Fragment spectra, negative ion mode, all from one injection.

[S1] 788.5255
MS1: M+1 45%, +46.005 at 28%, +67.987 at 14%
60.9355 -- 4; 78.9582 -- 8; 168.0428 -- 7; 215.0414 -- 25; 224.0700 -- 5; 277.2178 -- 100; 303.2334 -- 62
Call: Tentative composition C45H75NO8P-. Another ion of the same compound would help confirm this. tR 8.2 min.
Annotated peaks: 224.0700 C7H15NO5P-; 277.2178 C18H29O2-; 303.2334 C20H31O2-

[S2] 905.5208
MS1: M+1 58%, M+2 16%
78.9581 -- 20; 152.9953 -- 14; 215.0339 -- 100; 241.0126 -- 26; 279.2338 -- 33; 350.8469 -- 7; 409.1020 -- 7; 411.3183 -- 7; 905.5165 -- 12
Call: Ion C49H78O13P-, likely [M-H]- of C49H79O13P; structure open. tR 8.3 min.
Annotated peaks: 215.0339 C5H12O7P-; 241.0126 C6H10O8P-; 279.2338 C18H31O2-; 905.5165 C49H78O13P- (precursor)

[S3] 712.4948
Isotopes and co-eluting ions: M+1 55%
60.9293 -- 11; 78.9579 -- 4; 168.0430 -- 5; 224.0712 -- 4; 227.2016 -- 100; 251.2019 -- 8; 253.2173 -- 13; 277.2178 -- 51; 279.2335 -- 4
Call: The ion is C39H71NO8P-. tR 8.3 min.

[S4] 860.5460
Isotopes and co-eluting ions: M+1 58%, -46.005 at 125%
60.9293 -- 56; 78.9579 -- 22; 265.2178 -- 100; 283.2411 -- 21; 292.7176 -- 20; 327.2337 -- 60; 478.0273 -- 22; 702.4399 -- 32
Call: Tentative composition C48H79NO10P-. This scan alone may not settle the call. tR 8.5 min.
Annotated peaks: 265.2178 C17H29O2-; 327.2337 C22H31O2-; 702.4399 C36H65NO10P- (loss of C12H14)

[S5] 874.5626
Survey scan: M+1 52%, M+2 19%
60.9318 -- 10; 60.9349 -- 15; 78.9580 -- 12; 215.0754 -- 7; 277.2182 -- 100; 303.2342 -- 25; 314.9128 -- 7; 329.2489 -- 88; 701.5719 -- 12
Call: Ion C49H81NO10P-, likely [M+HCOO]- of C48H80NO8P; structure open. Class: Glycerophospholipids. tR 8.5 min.
Annotated peaks: 277.2182 C18H29O2-; 303.2342 C20H31O2-; 329.2489 C22H33O2-

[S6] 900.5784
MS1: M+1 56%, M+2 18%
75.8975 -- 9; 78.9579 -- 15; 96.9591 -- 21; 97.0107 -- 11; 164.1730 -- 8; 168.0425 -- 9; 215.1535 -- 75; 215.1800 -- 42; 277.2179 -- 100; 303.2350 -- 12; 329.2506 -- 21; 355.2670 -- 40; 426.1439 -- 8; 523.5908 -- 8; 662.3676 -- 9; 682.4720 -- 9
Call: Likely the lipid PC 42:9 (C50H82NO8P, [M+HCOO]-). tR 8.8 min.
Annotated peaks: 277.2179 C18H29O2-; 303.2350 C20H31O2-; 329.2506 C22H33O2-; 355.2670 C24H35O2-

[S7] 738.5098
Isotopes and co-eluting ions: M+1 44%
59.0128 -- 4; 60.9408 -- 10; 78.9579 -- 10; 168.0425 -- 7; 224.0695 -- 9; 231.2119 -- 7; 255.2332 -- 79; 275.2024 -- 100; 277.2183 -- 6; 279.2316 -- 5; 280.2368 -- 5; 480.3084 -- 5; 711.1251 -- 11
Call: Tentative composition C41H73NO8P-. tR 8.9 min.
Annotated peaks: 224.0695 C7H15NO5P-; 231.2119 C17H27-; 255.2332 C16H31O2-; 275.2024 C18H27O2-; 277.2183 C18H29O2-

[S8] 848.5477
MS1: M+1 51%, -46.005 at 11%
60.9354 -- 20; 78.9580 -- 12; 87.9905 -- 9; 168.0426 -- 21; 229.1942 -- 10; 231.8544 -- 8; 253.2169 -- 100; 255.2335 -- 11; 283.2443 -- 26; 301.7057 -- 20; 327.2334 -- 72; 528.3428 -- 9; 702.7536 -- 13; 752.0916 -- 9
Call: The ion is C47H79NO10P-. tR 9.0 min.

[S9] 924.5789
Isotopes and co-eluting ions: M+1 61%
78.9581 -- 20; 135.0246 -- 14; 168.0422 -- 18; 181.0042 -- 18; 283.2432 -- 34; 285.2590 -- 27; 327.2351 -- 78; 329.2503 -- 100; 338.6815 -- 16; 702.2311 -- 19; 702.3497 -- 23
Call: Likely the lipid PC 44:11 (C52H82NO8P, [M+HCOO]-). This scan alone may not settle the call. tR 9.0 min.
Annotated peaks: 285.2590 C21H33-; 327.2351 C22H31O2-; 329.2503 C22H33O2-

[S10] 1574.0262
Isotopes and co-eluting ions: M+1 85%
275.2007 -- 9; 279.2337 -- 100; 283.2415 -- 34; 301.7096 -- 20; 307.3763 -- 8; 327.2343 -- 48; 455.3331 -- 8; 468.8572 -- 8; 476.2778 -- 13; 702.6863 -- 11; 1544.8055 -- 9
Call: Lipid PE 40:8 (C45H74NO8P, [2M-H]-); chains and positions are not fixed. Another ion of the same compound would help confirm this. tR 9.1 min.
Annotated peaks: 279.2337 C18H31O2-

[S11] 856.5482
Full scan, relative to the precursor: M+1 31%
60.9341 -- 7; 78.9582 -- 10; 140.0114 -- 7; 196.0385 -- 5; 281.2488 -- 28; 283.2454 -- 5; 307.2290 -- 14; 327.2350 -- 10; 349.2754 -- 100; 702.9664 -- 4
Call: Tentative composition C49H79NO9P-. tR 9.7 min.
Annotated peaks: 196.0385 C5H11NO5P-; 281.2488 C18H33O2-; 283.2454 C21H31-; 307.2290 C19H31O3-; 327.2350 C22H31O2-; 349.2754 C22H37O3-
Candidates for C49H80NO9P [M-H]-, with the chance of each: CCC=CCC=CCC=CCC=CCC=CCC=CCCC(=O)OCC(COP(=O)(O)OCCN)OC(=O)CCCCCCCCCCc1oc(CCCCC)c(C)c1C (in silico) 0.09; CCC=CCC=CCC=CCC=CCC=CCC=CCCC(=O)OC(COC(=O)CCCCCCCCCCc1oc(CCCCC)c(C)c1C)COP(=O)(O)OCCN (in silico) 0.06; something else 0.85

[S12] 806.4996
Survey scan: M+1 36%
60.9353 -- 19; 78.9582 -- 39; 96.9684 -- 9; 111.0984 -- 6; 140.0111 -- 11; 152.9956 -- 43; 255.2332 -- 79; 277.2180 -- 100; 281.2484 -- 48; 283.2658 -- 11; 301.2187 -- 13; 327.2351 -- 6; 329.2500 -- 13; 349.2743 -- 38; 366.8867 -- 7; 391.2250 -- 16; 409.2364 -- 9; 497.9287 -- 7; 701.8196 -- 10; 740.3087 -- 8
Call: Likely the lipid PE 36:4 (C41H74NO8P, [M-H+HCOONa]-). Another ion of the same compound would help confirm this. tR 9.7 min.
Annotated peaks: 255.2332 C16H31O2-; 277.2180 C18H29O2-; 281.2484 C16H34NaO2-; 283.2658 C18H35O2-; 301.2187 C20H29O2-; 327.2351 C22H31O2-; 329.2500 C22H33O2-; 349.2743 C20H38NaO3-; 391.2250 C17H37NaO6P-

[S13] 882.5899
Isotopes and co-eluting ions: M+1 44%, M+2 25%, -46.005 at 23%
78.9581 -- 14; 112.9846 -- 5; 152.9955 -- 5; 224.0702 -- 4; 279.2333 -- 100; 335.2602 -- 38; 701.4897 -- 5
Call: Tentative composition C48H85NO11P-. Another ion of the same compound would help confirm this. tR 9.7 min.
Annotated peaks: 152.9955 C3H6O5P-; 224.0702 C7H15NO5P-; 279.2333 C18H31O2-; 335.2602 C21H35O3-

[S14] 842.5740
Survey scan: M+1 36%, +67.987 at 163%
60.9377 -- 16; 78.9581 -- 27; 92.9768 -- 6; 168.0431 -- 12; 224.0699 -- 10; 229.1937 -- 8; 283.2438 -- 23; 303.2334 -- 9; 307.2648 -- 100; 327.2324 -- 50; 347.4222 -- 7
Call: Tentative composition C49H81NO8P-. Another ion of the same compound would help confirm this. tR 9.8 min.
Annotated peaks: 168.0431 C4H11NO4P-; 224.0699 C7H15NO5P-; 283.2438 C21H31-; 303.2334 C20H31O2-; 307.2648 C20H35O2-; 327.2324 C15H36O5P-

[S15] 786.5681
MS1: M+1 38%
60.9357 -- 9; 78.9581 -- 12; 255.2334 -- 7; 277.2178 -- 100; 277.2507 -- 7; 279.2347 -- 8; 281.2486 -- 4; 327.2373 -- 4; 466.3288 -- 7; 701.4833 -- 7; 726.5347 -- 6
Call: Tentative composition C43H81NO9P-. Another ion of the same compound would help confirm this. tR 10.0 min.
Annotated peaks: 255.2334 C16H31O2-; 277.2178 C18H29O2-; 279.2347 C18H31O2-

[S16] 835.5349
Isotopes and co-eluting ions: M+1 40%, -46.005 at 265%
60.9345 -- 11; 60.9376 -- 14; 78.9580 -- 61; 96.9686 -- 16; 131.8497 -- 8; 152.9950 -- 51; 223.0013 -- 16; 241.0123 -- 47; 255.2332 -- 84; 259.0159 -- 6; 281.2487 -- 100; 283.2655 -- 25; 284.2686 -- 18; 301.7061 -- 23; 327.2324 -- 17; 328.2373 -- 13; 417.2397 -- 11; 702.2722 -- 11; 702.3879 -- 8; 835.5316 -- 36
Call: The ion is C46H77NO10P-. What was isolated is the M+1 isotope of that ion. tR 10.0 min.

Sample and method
Sample origin: Danio rerio
MS platform: Thermo Q Exactive HF-X Orbitrap
Material: muscle
Method: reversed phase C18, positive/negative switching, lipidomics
Genotype: wild type
Time: 4 weeks
Sample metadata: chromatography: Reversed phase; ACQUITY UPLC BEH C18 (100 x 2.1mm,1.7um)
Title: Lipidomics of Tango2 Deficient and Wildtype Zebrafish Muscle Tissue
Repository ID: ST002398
